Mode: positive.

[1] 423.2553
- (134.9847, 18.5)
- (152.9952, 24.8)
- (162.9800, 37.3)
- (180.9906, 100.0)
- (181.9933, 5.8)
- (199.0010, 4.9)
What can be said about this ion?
Likely formula C20H39O7P ([M+H]+, ion C20H40O7P+). A better scan would help confirm this. Estimated probability 0.76. Elutes at 7.4 min.
Ranked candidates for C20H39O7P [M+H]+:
- 0.45 dibutyl 2-dibutoxyphosphorylbutanedioate, CCCCOC(=O)CC(C(=O)OCCCC)P(=O)(OCCCC)OCCCC
- 0.55 not listed
Assigned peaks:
- 134.9847 C3H4O4P+
- 152.9952 C3H6O5P+
- 162.9800 C4H4O5P+
- 180.9906 C4H6O6P+

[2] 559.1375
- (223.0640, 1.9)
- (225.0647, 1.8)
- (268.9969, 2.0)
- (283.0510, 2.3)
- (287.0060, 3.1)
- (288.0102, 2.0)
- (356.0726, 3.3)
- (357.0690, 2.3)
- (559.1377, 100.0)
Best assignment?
Reads as siloxane background ion. A better scan would help confirm this. Estimated probability 0.77. Elutes at 8.4 min.

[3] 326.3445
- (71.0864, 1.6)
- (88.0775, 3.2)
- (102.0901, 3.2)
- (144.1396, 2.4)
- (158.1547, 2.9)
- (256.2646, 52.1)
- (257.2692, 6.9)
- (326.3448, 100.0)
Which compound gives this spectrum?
Likely formula C21H43NO ([M+H]+, ion C21H44NO+). Class: Fatty Acyls. Estimated probability 0.99. Elutes at 9.0 min.
Ranked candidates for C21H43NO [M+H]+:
- 0.16 amylamine-C16:0, CCCCCCCCCCCCCCCC(=O)NCCCCC
- 0.10 N-(3-methylbutyl)hexadecanamide, CCCCCCCCCCCCCCCC(=O)NCCC(C)C
- 0.06 CCCCCCCCCCCCCCCC(=O)NCC(C)CC (in silico)
- 0.68 not listed
Assigned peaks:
- 88.0775 C4H10NO+
- 102.0901 C5H12NO+
- 144.1396 C8H18NO+ (C13H26 lost)
- 158.1547 C9H20NO+ (C12H24 lost)
- 256.2646 C16H34NO+ (C5H10 lost)
- 326.3448 precursor

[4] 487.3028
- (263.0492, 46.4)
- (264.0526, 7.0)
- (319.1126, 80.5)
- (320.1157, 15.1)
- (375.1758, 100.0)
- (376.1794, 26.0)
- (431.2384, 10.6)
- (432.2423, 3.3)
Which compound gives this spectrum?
Tentatively CC(C)(C)c1cc2c(c(C(C)(C)C)c1)OP(=O)(O)Oc1c(cc(C(C)(C)C)cc1C(C)(C)C)C2 (C29H43O4P, [M+H]+). Class: Organic phosphoric acids and derivatives. Estimated probability 0.58. Elutes at 7.5 min.
Ranked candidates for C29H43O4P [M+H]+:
- 0.58 CC(C)(C)c1cc2c(c(C(C)(C)C)c1)OP(=O)(O)Oc1c(cc(C(C)(C)C)cc1C(C)(C)C)C2
- 0.42 not listed
Assigned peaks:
- 319.1126 C17H20O4P+ (C12H24 lost)
- 375.1758 C21H28O4P+ (C8H16 lost)
- 431.2384 C25H36O4P+ (C4H8 lost)

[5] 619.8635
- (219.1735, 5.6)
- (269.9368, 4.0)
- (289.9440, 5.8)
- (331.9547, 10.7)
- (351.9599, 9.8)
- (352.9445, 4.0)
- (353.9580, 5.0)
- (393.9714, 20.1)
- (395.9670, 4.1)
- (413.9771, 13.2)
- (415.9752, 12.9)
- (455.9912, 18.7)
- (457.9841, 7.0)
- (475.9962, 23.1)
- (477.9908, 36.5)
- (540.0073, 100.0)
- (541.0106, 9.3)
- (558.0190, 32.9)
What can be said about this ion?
Reads as inorganic or metal-containing ion. Estimated probability 0.80. Elutes at 10.9 min.

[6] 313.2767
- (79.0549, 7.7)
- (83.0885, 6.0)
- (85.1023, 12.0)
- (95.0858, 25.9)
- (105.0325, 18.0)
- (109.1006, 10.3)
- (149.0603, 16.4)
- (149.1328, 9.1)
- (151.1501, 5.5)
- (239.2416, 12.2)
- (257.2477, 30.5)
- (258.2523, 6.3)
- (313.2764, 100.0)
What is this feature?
Likely the lipid MG 16:0 (C19H38O4, [M+H-H2O]+). Estimated probability 0.72. Elutes at 7.9 min.
Assigned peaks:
- 79.0549 C6H7+
- 85.1023 C6H13+
- 95.0858 C7H11+
- 109.1006 C8H13+
- 149.1328 C11H17+ (C8H20O3 lost)
- 151.1501 C11H19+ (C8H18O3 lost)
- 257.2477 C16H33O2+ (C3H4O lost)
- 313.2764 precursor

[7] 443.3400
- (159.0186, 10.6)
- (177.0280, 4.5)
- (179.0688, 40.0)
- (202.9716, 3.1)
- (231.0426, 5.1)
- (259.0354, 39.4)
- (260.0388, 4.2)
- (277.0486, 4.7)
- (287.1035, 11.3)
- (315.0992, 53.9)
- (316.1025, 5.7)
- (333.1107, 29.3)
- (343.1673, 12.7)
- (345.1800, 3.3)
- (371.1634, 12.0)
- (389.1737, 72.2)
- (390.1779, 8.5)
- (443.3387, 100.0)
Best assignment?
Ion formula probably C23H48NaO6+. Another ion of the same compound would help confirm this. Much of the strong signal is not assigned to this ion. Elutes at 7.4 min.

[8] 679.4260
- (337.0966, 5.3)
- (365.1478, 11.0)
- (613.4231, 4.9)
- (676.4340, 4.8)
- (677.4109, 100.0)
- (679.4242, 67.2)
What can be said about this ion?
Ion formula probably C39H60NaO8+. A better scan would help confirm this. Elutes at 8.2 min.

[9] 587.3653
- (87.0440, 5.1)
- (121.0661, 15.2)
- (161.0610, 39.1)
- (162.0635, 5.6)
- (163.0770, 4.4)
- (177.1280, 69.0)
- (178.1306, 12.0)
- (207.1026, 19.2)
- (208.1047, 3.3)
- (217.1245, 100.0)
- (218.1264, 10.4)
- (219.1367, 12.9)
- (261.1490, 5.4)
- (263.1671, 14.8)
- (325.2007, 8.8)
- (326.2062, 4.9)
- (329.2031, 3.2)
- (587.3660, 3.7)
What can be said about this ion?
Tentatively Cc1cc(CCC(=O)OCCOCCOCCOC(=O)CCc2cc(C)c(O)c(C(C)(C)C)c2)cc(C(C)(C)C)c1O (C34H50O8, [M+H]+). Class: Benzene and substituted derivatives. Estimated probability 0.61. Elutes at 7.4 min.
Ranked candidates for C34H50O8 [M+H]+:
- 0.61 Cc1cc(CCC(=O)OCCOCCOCCOC(=O)CCc2cc(C)c(O)c(C(C)(C)C)c2)cc(C(C)(C)C)c1O
- 0.04 CCC(C)c1cc(CCC(=O)OCCOCCOCCOC(=O)CCc2cc(C)c(O)c(C(C)CC)c2)cc(C)c1O
- 0.04 Cc1cc(O)c(C(C)(C)C)cc1CCC(=O)OCCOCCOCCOC(=O)CCc1cc(C)c(O)c(C(C)(C)C)c1
- 0.04 Cc1cc(CCC(=O)OCCOCCOCCOC(=O)CCc2cc(C)c(O)cc2C(C)(C)C)c(C(C)(C)C)cc1O
- 0.03 Cc1c(CCC(=O)OCCOCCOCCOC(=O)CCc2ccc(O)c(C(C)(C)C)c2C)ccc(O)c1C(C)(C)C
- 0.24 not listed
Assigned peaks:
- 87.0440 C4H7O2+
- 121.0661 C8H9O+
- 161.0610 C10H9O2+
- 163.0770 C10H11O2+
- 177.1280 C12H17O+
- 207.1026 C12H15O3+
- 217.1245 C14H17O2+
- 219.1367 C14H19O2+
- 261.1490 C16H21O3+
- 263.1671 C16H23O3+
- 325.2007 C18H29O5+

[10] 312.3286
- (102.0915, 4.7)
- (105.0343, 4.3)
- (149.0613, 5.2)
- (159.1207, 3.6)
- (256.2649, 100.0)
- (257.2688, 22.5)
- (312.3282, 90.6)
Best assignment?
[M+H]+ of C20H41NO; a weak lead is N-ethyloctadecanamide, CCCCCCCCCCCCCCCCCC(=O)NCC or something close to it. Estimated probability 0.52. Elutes at 8.7 min.
Assigned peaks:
- 102.0915 C5H12NO+
- 256.2649 C16H34NO+ (C4H8 lost)
- 312.3282 precursor

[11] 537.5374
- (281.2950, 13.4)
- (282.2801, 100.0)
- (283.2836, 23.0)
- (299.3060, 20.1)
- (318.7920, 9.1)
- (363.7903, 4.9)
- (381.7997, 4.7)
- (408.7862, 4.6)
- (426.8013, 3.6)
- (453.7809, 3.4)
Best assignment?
[M+H]+ of C34H68N2O2; a weak lead is N-[2-(hexadecanoylamino)ethyl]hexadecanamide, CCCCCCCCCCCCCCCC(=O)NCCNC(=O)CCCCCCCCCCCCCCC or something close to it. Class: Fatty Acyls. Estimated probability 0.66. Elutes at 11.4 min.
Ranked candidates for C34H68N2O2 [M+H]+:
- 0.66 N-[2-(hexadecanoylamino)ethyl]hexadecanamide, CCCCCCCCCCCCCCCC(=O)NCCNC(=O)CCCCCCCCCCCCCCC
- 0.34 not listed
Assigned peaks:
- 281.2950 C18H37N2+
- 282.2801 C18H36NO+
- 299.3060 C18H39N2O+

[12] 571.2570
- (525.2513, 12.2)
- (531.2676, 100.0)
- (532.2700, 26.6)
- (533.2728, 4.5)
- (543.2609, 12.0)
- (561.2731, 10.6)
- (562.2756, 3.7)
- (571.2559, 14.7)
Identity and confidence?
Precursor loses CO to 543.2609, CH2O2 to 525.2513. No formula scored well. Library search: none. Elutes at 7.6 min.

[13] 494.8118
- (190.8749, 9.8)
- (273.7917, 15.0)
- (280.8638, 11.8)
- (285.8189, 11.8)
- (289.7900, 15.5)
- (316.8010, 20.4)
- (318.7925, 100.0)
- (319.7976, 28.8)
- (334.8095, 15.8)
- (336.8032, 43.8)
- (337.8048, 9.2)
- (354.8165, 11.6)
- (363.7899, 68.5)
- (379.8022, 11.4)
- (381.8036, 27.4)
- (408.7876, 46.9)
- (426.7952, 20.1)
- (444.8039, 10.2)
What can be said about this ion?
Reads as inorganic or metal-containing ion. Estimated probability 0.80. Elutes at 11.2 min.

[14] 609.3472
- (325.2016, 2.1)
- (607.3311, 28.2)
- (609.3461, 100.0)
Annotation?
Ion formula probably C34H50NaO8+. Elutes at 7.4 min.

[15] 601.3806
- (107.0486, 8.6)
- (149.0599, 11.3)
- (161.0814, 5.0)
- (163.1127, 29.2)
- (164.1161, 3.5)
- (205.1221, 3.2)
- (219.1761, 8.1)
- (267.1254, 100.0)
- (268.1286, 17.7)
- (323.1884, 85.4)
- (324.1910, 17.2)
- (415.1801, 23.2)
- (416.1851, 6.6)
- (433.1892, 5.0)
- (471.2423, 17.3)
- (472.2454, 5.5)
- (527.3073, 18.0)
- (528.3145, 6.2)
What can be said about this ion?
Likely formula C35H52O8 ([M+H]+, ion C35H53O8+). Estimated probability 0.79. Elutes at 8.1 min.
Ranked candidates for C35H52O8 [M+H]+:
- 0.12 CC(C)(C)c1cc(CCC(=O)OCC(CO)(CO)COC(=O)CCc2cc(C(C)(C)C)c(O)c(C(C)(C)C)c2)ccc1O (in silico)
- 0.88 not listed
Assigned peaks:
- 107.0486 C7H7O+
- 149.0599 C9H9O2+
- 161.0814 C7H13O4+
- 163.1127 C11H15O+
- 219.1761 C15H23O+
- 267.1254 C14H19O5+
- 323.1884 C18H27O5+
- 415.1801 C23H27O7+ (C12H26O lost)
- 433.1892 C23H29O8+ (C12H24 lost)
- 471.2423 C27H35O7+ (C8H18O lost)
- 527.3073 C31H43O7+ (C4H10O lost)

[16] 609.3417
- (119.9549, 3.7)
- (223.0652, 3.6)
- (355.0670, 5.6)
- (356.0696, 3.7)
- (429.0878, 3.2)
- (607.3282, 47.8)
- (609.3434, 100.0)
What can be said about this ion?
Ion formula probably C34H50NaO8+. A better scan would help confirm this. Elutes at 10.2 min.

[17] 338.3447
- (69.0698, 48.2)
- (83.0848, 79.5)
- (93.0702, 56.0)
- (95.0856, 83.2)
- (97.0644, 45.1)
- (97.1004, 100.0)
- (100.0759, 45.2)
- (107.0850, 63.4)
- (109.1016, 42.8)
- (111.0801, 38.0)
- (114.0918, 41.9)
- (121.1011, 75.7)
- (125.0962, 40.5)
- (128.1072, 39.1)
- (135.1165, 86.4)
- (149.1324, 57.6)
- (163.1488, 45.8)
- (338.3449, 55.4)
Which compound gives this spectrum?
Likely formula C22H43NO ([M+H]+, ion C22H44NO+). Class: Fatty Acyls. Estimated probability 0.96. Elutes at 9.2 min.
Assigned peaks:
- 69.0698 C5H9+
- 83.0848 C6H11+
- 93.0702 C7H9+
- 95.0856 C7H11+
- 97.0644 C6H9O+
- 97.1004 C7H13+
- 100.0759 C5H10NO+
- 107.0850 C8H11+
- 109.1016 C8H13+
- 111.0801 C7H11O+
- 114.0918 C6H12NO+
- 121.1011 C9H13+
- 125.0962 C8H13O+
- 128.1072 C7H14NO+
- 135.1165 C10H15+
- 149.1324 C11H17+ (C11H27NO lost)
- 163.1488 C12H19+ (C10H25NO lost)
- 338.3449 precursor

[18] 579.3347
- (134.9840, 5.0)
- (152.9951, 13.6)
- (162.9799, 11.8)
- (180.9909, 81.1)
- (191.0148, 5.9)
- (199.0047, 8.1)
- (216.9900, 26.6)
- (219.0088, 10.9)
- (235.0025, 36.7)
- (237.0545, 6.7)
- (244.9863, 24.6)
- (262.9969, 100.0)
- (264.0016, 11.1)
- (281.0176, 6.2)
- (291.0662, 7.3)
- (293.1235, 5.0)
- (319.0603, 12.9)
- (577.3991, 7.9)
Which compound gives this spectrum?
Ion formula probably C28H52O10P+. A better scan would help confirm this. Elutes at 8.2 min.

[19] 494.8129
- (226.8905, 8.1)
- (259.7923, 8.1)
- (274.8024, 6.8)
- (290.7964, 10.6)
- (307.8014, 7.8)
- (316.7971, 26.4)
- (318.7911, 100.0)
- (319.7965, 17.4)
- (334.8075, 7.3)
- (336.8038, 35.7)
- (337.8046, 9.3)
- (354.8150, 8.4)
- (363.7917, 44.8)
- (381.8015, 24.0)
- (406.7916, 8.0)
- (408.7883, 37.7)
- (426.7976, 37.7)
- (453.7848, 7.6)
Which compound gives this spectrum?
Reads as inorganic or metal-containing ion. Estimated probability 0.80. Elutes at 10.6 min.

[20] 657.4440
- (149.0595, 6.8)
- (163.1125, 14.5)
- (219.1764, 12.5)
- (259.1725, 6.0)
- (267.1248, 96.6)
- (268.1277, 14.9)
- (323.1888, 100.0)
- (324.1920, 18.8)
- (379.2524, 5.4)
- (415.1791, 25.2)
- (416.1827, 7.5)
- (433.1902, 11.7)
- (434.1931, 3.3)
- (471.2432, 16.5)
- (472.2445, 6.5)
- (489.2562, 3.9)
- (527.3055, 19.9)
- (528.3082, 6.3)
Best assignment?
Tentatively CC(C)(C)c1cc(CCC(=O)OCC(CO)(CO)COC(=O)CCc2cc(C(C)(C)C)c(O)c(C(C)(C)C)c2)cc(C(C)(C)C)c1O (C39H60O8, [M+H]+). Class: Benzene and substituted derivatives. Estimated probability 0.65. Elutes at 8.1 min.
Ranked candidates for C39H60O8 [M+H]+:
- 0.65 CC(C)(C)c1cc(CCC(=O)OCC(CO)(CO)COC(=O)CCc2cc(C(C)(C)C)c(O)c(C(C)(C)C)c2)cc(C(C)(C)C)c1O
- 0.07 CC(C)(C)c1cc(CCC(=O)OCC(C)(COC(=O)CCc2cc(C(C)(C)C)c(O)c(C(C)(C)C)c2)C(O)O)cc(C(C)(C)C)c1O
- 0.28 not listed
Assigned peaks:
- 149.0595 C9H9O2+
- 163.1125 C11H15O+
- 219.1764 C15H23O+
- 259.1725 C17H23O2+
- 267.1248 C14H19O5+
- 323.1888 C18H27O5+
- 379.2524 C22H35O5+
- 415.1791 C23H27O7+
- 433.1902 C23H29O8+
- 471.2432 C27H35O7+ (C12H26O lost)
- 527.3055 C31H43O7+ (C8H18O lost)

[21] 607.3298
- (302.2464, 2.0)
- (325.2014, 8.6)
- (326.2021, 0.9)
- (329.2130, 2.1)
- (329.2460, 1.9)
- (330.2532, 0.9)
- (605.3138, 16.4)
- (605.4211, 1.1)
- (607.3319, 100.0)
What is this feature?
Ion formula probably C34H48NaO8+. A better scan would help confirm this. Elutes at 7.4 min.

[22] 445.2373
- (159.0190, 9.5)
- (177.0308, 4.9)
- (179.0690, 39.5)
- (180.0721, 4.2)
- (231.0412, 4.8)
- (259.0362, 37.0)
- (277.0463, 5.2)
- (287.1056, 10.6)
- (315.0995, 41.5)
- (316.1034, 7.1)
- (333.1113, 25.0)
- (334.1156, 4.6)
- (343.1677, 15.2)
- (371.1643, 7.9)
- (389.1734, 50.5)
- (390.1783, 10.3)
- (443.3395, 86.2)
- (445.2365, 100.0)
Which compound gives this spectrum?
Ion formula probably C20H39NaO7P+. A better scan would help confirm this. Estimated probability 0.75. Elutes at 7.4 min.
Assigned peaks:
- 259.0362 C8H13NaO6P+ (C12H26O lost)
- 277.0463 C8H15NaO7P+ (C12H24 lost)
- 287.1056 C11H21NaO5P+ (C9H18O2 lost)
- 315.0995 C12H21NaO6P+ (C8H18O lost)
- 333.1113 C12H23NaO7P+ (C8H16 lost)
- 371.1643 C16H29NaO6P+ (C4H10O lost)
- 389.1734 C16H31NaO7P+ (C4H8 lost)
- 445.2365 precursor

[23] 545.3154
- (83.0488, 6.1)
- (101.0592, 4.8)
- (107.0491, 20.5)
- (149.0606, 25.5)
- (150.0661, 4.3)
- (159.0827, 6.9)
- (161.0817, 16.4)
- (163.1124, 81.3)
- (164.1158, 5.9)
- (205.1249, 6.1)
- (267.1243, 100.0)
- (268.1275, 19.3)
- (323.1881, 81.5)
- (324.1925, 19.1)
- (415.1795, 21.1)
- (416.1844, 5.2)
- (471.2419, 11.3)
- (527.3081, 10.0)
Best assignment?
Likely CC(C)(C)c1cc(CCC(=O)OCC(CO)(CO)COC(=O)CCc2ccc(O)c(C(C)(C)C)c2)ccc1O (C31H44O8, [M+H]+). Class: Benzene and substituted derivatives. Estimated probability 0.71. Elutes at 8.1 min.
Ranked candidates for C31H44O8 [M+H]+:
- 0.71 CC(C)(C)c1cc(CCC(=O)OCC(CO)(CO)COC(=O)CCc2ccc(O)c(C(C)(C)C)c2)ccc1O
- 0.29 not listed
Assigned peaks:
- 83.0488 C5H7O+
- 101.0592 C5H9O2+
- 107.0491 C7H7O+ hydroxybenzyl
- 149.0606 C9H9O2+
- 161.0817 C7H13O4+
- 163.1124 C11H15O+
- 205.1249 C13H17O2+
- 267.1243 C14H19O5+
- 323.1881 C18H27O5+
- 415.1795 C23H27O7+ (C8H18O lost)
- 471.2419 C27H35O7+ (C4H10O lost)

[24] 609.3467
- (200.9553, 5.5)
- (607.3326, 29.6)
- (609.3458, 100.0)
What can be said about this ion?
Reads as siloxane background ion. A better scan would help confirm this. Estimated probability 0.90. Elutes at 8.9 min.

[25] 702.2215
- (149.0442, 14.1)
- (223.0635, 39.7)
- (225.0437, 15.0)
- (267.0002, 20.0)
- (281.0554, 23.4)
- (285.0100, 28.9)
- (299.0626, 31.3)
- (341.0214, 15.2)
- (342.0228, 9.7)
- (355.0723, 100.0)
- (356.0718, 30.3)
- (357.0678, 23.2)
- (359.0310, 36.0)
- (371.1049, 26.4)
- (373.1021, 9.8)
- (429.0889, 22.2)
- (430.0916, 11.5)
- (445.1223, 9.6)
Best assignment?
Reads as siloxane background ion. Estimated probability 0.95. Elutes at 9.5 min.

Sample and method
Instrument: maXis
Study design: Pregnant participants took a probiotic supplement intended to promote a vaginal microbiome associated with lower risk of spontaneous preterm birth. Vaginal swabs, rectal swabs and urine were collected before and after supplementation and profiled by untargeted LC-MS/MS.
This injection: run type: blank; method: C18 RP-UHPLC, positive, Bruker maXis Impact
Title: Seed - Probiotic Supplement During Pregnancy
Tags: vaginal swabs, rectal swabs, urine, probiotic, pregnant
